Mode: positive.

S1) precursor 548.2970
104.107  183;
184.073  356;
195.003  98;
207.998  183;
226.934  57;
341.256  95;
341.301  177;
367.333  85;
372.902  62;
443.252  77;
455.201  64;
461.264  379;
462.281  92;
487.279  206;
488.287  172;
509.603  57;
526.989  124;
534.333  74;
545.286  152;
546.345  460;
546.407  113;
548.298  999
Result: Ion formula probably C24H48NNaO9P+. It comes off at 346 s.

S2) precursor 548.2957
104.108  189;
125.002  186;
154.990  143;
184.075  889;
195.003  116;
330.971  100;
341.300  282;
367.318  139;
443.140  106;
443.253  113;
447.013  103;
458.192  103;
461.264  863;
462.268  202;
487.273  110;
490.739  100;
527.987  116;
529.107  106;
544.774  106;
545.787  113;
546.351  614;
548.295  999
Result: Ion formula probably C24H48NNaO9P+. It comes off at 349 s.

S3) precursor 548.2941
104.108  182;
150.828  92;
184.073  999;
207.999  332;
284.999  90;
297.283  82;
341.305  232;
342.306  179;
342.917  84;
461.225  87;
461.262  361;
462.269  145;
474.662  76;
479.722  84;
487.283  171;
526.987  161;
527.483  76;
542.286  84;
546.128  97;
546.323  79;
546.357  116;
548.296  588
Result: Ion formula probably C24H48NNaO9P+. It comes off at 351 s.

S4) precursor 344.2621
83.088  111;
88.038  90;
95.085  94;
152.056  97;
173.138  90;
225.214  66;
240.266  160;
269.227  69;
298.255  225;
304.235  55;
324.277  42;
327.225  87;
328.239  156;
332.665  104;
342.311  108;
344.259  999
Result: Fragments with one fitting formula: 173.138 C7H17N4O+, 95.085 C7H11+, 88.038 C3H6NO2+. No confident formula. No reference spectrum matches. It comes off at 352 s.

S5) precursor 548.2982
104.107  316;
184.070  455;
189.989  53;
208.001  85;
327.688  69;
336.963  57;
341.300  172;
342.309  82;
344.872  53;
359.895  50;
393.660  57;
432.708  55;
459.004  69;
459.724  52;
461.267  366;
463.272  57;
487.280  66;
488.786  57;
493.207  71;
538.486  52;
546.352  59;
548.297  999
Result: Ion formula probably C24H48NNaO9P+. This scan alone may not settle the call. It comes off at 353 s.

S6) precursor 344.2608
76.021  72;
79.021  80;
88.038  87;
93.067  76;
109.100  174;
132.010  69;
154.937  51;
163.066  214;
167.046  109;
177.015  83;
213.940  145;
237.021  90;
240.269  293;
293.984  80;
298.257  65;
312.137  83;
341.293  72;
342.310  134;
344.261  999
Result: Fragments with one fitting formula: 109.100 C8H13+, 88.038 C3H6NO2+. Formula candidates: C19H38NO2S+ (score 0.09, explains 44%). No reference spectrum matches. It comes off at 353 s.

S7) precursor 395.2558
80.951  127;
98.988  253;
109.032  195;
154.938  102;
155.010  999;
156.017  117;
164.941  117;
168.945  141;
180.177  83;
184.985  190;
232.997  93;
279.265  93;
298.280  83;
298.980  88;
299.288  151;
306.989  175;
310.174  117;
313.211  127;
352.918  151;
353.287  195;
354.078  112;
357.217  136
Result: Ion formula probably C19H40O6P+. Much of the strong signal is not assigned to this ion. It comes off at 356 s.

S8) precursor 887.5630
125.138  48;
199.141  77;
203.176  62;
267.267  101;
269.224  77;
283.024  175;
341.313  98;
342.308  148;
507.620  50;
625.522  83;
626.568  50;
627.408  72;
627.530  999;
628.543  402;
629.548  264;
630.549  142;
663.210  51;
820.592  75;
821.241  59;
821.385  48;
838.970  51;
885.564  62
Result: Peaks explained: 629.548 C41H73O4+, 627.530 C41H71O4+, 267.267 C18H35O+. Probably PI 38:4, C47H83O13P, as [M+H]+. It comes off at 359 s.

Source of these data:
Species: Mus musculus
Instrument: maXis
Study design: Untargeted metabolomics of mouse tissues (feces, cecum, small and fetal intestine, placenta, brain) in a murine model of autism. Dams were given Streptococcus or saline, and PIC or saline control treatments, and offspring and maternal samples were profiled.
Title: CalTech murine model autism study
